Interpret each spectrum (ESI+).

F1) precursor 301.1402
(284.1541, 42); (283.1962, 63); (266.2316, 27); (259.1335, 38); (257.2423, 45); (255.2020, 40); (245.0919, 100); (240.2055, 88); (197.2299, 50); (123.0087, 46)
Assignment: Best ion formula, uncertain: C16H22NaO4+. A better scan would help confirm this. Much of the strong signal is not assigned to this ion. Eluted at 26.1 min.

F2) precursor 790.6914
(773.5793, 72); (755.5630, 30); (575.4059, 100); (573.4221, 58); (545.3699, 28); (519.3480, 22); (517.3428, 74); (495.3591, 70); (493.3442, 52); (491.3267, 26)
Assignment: Best ion formula, uncertain: C49H92NO6+. A better scan would help confirm this. Much of the strong signal is not assigned to this ion. Eluted at 26.2 min.

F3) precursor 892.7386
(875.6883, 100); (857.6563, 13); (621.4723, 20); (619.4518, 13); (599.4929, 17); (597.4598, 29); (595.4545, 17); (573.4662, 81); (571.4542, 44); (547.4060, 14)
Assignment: Best ion formula, uncertain: C57H98NO6+. A better scan would help confirm this. Eluted at 26.2 min.

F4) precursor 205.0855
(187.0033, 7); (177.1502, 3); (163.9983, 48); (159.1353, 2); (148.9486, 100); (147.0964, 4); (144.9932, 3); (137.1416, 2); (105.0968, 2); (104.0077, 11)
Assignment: Best ion formula, uncertain: C12H13O3+. A better scan would help confirm this. Much of the strong signal is not assigned to this ion. Eluted at 26.2 min.

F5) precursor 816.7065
(799.6903, 100); (781.6688, 19) (C51H89O5+ (H2O + NH3 lost)); (601.5073, 17) (C38H67NO4+•); (599.5218, 45) (C36H71O6+); (573.4880, 13) (C37H65O4+); (571.4810, 18); (545.4544, 13) (C35H61O4+); (521.4456, 72) (C32H59NO4+•); (519.4506, 36); (517.4196, 27)
Assignment: Composition C51H94NO6+; not identified further. Eluted at 26.3 min.

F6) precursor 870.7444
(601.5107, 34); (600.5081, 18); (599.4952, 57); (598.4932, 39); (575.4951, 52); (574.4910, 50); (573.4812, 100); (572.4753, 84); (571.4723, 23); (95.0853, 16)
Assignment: Best ion formula, uncertain: C55H98NO6+. The selected precursor is its M+2 isotope peak. Eluted at 26.3 min.

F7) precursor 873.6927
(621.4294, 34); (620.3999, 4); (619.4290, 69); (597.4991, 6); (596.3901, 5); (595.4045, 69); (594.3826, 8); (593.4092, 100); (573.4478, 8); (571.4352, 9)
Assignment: Composition C55H94NaO6+; not identified further. A better scan would help confirm this. Eluted at 26.3 min.

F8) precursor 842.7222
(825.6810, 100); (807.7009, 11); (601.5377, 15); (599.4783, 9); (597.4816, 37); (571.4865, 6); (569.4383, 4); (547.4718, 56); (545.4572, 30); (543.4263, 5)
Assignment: Composition C53H96NO6+; not identified further. Eluted at 26.3 min.

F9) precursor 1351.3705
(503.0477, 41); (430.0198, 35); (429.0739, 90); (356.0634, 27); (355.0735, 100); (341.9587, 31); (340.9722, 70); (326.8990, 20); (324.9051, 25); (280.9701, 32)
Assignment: Reads as siloxane background ion. A better scan would help confirm this. Eluted at 26.4 min.

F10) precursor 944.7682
(927.6214, 42); (909.6062, 5); (649.4120, 4); (647.4442, 24); (623.4425, 18); (601.4196, 5); (599.4442, 100) (C41H59O3+); (597.4312, 11); (337.2000, 5) (C19H29O5+); (311.1793, 3)
Assignment: Best ion formula, uncertain: C61H102NO6+. Eluted at 26.4 min.

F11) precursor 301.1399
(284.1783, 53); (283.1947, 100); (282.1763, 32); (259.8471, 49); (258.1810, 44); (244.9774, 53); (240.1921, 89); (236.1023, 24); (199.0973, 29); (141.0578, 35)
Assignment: Best ion formula, uncertain: C16H22NaO4+. A better scan would help confirm this. Much of the strong signal is not assigned to this ion. Eluted at 26.4 min.

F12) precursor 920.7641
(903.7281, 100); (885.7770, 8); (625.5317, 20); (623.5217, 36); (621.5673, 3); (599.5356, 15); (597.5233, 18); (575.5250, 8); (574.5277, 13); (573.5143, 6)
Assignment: Best ion formula, uncertain: C59H102NO6+. A better scan would help confirm this. Eluted at 26.5 min.

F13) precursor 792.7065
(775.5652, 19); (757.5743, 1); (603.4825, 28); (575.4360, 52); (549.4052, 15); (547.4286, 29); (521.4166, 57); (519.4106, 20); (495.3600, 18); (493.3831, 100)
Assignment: Best ion formula, uncertain: C49H94NO6+. Much of the strong signal is not assigned to this ion. Eluted at 26.5 min.

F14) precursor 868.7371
(851.6123, 100); (833.6071, 10); (623.4630, 10); (601.4343, 28) (C36H59NO6+•); (595.3997, 24); (575.4292, 40) (C35H59O6+); (573.4374, 21) (C35H59NO5+•); (571.3988, 20) (C35H55O6+); (549.4221, 12); (547.4010, 53) (C33H55O6+)
Assignment: Best ion formula, uncertain: C55H98NO6+. Eluted at 26.6 min.

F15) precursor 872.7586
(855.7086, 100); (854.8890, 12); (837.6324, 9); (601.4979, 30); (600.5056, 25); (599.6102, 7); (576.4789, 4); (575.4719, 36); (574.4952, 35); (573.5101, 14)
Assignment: Composition C55H100NO6+; not identified further. The selected precursor is its M+2 isotope peak. Eluted at 26.7 min.

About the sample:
Species: Homo sapiens
MS platform: LTQ Velos ETD
Study design: Plasma lipidomics (LC-MS/MS) of people in a rare undiagnosed disease network, their relatives and a reference population without known metabolic disease. The design supports comparing patient and family samples against reference individuals, with blanks and NIST plasma QCs monitoring data quality.
This injection: clinical group: undiagnosed disease network participant (proband or relative); material: blood plasma; method: LC-MS/MS lipidomics positive mode
Project: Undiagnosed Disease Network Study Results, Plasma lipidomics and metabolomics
